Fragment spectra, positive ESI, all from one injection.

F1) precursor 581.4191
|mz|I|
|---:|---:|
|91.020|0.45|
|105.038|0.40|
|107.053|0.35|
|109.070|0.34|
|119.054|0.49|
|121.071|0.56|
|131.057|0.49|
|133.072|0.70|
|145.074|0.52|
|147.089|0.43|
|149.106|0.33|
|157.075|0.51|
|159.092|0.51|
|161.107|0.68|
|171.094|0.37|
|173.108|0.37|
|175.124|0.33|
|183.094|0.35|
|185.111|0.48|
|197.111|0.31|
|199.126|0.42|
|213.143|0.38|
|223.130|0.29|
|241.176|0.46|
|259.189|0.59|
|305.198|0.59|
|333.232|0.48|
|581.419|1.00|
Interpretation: No confident formula. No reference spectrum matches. It comes off at 8.2 min.

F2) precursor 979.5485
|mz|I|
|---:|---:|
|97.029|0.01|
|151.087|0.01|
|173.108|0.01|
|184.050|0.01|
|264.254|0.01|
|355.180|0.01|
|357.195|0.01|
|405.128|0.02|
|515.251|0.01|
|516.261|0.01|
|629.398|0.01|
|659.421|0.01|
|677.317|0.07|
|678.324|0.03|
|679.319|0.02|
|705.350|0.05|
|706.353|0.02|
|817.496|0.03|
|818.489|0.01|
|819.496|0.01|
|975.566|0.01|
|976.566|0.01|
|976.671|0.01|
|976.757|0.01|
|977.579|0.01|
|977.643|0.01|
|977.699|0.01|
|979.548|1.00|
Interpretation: Precursor loses C6H10O5 to 817.496. Small ions: 151.087 C8H11N2O+, 97.029 C5H5O2+. No confident formula. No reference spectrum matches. It comes off at 8.1 min.

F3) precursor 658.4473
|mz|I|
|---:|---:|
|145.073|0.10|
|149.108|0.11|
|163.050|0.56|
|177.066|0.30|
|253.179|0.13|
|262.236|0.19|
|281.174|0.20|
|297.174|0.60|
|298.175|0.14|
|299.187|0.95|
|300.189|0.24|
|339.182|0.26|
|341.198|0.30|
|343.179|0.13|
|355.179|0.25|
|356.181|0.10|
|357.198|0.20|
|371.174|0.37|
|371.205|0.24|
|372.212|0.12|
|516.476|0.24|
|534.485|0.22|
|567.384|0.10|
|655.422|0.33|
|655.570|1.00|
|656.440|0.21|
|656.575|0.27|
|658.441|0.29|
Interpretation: Precursor loses C3H9NO2 to 567.384. Small ions: 149.108 C9H13N2+. No confident formula. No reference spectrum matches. It comes off at 8.6 min.

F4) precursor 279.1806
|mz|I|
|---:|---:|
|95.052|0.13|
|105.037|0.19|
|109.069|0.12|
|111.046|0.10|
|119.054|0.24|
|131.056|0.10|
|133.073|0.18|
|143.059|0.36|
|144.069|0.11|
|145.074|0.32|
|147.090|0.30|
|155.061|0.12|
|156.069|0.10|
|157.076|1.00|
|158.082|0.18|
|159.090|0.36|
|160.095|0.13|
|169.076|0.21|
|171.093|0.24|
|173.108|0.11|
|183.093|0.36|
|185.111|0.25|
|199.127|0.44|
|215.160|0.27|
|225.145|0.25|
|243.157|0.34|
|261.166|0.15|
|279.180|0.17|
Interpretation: No confident formula. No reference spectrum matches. It comes off at 2.4 min.

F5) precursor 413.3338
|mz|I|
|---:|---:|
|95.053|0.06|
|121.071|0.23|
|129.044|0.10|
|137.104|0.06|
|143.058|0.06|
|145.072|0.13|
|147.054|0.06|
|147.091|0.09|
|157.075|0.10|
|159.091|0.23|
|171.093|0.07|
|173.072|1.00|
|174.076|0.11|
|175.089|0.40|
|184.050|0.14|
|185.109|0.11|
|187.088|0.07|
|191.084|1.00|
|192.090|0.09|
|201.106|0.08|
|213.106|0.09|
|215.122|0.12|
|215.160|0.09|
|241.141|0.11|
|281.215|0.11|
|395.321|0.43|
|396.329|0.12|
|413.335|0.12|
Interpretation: Precursor loses H2O to 395.321. Small ions: 157.075 C10H9N2+. No confident formula. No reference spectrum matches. It comes off at 8.0 min.

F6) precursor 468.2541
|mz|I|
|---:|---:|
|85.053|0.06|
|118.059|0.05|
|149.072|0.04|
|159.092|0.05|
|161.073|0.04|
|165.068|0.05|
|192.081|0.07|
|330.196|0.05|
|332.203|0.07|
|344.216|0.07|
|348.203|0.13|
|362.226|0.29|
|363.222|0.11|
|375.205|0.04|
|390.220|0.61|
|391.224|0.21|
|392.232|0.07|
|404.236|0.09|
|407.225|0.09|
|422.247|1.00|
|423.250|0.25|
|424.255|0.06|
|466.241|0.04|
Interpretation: Precursor loses CH2O2 to 422.247. Formula candidates: C23H38N3O5S+ (score 0.42, explains 80%). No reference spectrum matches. It comes off at 0.5 min.

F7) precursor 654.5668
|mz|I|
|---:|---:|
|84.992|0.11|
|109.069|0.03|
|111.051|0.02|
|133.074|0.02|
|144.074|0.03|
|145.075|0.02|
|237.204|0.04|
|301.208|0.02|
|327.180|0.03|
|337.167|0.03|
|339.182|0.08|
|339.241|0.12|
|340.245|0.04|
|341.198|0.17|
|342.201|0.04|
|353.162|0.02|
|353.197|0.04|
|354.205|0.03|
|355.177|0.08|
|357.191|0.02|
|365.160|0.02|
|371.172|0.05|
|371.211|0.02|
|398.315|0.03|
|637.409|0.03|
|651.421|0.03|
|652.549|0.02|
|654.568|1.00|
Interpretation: Formula candidates: C39H76NO6+ (score 0.41, explains 54%). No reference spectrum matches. It comes off at 8.4 min.

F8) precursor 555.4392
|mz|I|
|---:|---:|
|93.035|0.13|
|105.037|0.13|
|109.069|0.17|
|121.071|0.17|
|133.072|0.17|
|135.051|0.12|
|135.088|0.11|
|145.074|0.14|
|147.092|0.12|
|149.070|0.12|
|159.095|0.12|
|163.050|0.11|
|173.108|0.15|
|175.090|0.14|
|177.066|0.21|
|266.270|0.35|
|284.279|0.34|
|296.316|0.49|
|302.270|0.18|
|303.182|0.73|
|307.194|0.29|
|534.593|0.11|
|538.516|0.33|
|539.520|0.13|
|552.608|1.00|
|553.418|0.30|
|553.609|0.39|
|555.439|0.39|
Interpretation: No confident formula. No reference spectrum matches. It comes off at 10.5 min.

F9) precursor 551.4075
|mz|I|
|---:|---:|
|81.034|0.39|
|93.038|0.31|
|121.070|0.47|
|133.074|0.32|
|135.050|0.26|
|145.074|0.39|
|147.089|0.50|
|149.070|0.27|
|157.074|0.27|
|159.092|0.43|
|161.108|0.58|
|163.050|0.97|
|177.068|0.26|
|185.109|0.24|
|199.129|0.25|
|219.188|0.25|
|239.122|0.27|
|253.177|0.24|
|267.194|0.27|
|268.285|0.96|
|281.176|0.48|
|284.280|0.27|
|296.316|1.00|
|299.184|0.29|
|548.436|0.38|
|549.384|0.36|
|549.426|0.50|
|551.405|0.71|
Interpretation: Small ions: 161.108 C10H13N2+, 81.034 C5H5O+. No confident formula. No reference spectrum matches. It comes off at 9.7 min.

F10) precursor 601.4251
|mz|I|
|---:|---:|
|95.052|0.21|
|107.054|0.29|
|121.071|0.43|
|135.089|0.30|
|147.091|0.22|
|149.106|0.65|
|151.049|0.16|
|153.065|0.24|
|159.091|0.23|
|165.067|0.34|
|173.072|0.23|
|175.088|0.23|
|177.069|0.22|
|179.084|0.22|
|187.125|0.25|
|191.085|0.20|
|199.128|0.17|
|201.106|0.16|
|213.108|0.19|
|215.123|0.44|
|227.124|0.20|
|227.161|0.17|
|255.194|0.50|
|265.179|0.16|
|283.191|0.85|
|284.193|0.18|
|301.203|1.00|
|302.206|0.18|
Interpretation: No confident formula. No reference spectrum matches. It comes off at 6.5 min.

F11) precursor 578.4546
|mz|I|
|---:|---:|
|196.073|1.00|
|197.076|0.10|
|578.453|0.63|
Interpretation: Formula candidates: C31H65NO6P+ (score 0.30, explains 62%). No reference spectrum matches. It comes off at 10.9 min.

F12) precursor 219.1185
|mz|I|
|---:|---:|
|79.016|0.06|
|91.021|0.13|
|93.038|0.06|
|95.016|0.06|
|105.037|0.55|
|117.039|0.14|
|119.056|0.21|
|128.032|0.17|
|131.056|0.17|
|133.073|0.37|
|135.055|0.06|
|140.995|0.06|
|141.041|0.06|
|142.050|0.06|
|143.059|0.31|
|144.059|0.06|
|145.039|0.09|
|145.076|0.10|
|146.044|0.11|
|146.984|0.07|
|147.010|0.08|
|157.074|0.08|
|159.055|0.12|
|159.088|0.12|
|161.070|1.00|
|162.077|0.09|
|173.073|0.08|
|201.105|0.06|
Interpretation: No confident formula. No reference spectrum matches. It comes off at 3.7 min.

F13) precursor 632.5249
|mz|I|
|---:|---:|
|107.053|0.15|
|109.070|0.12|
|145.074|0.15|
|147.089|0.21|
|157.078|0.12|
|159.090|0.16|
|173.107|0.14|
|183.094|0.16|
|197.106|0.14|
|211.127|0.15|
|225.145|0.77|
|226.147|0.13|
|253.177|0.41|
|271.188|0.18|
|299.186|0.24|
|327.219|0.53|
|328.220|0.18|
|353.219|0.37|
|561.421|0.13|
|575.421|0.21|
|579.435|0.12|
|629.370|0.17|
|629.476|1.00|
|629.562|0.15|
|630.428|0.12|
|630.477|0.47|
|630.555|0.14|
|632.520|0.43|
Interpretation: No confident formula. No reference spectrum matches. It comes off at 10.4 min.

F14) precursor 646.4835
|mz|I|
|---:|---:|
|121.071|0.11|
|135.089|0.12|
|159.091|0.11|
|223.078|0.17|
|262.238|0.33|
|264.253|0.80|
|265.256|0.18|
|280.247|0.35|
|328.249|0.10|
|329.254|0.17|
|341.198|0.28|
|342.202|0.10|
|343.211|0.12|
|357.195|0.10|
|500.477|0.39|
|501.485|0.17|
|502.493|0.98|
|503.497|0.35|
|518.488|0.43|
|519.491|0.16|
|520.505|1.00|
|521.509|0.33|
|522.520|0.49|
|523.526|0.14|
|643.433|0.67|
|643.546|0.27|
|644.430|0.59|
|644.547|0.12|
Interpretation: No confident formula. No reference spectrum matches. It comes off at 8.6 min.

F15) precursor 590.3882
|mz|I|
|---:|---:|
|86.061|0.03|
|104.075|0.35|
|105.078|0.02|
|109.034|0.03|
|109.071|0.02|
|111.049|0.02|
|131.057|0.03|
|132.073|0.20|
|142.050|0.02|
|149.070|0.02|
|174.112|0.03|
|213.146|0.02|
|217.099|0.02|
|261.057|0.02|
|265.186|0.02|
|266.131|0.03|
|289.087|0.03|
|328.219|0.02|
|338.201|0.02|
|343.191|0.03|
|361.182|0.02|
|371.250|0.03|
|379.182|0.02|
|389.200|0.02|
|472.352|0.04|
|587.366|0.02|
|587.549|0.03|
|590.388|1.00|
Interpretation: Small ions: 174.112 C8H16NO3+, 142.050 C6H8NO3+. No confident formula. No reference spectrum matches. It comes off at 5.9 min.

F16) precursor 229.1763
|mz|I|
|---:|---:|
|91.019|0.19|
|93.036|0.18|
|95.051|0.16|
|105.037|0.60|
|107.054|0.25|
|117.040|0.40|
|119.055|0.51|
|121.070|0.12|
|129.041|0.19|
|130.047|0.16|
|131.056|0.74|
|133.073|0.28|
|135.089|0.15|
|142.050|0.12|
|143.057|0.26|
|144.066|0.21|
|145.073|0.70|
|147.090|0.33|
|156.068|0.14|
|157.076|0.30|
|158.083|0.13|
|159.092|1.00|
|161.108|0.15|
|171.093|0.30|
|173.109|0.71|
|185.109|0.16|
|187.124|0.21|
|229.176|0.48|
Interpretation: No confident formula. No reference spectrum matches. It comes off at 7.6 min.

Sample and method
Source: Sarcophyton glaucum
Mass spectrometer: maXis
Genotype: clade D
Latitude and longitude as deposited: 7.08 N, 134.26 E
Method: C18 reverse phase, ESI positive, maXis
Material: soft coral tissue, dried
Extract: dichloromethane-methanol (1:1)
Project: Sarcophyton coral samples from Palau
Accession: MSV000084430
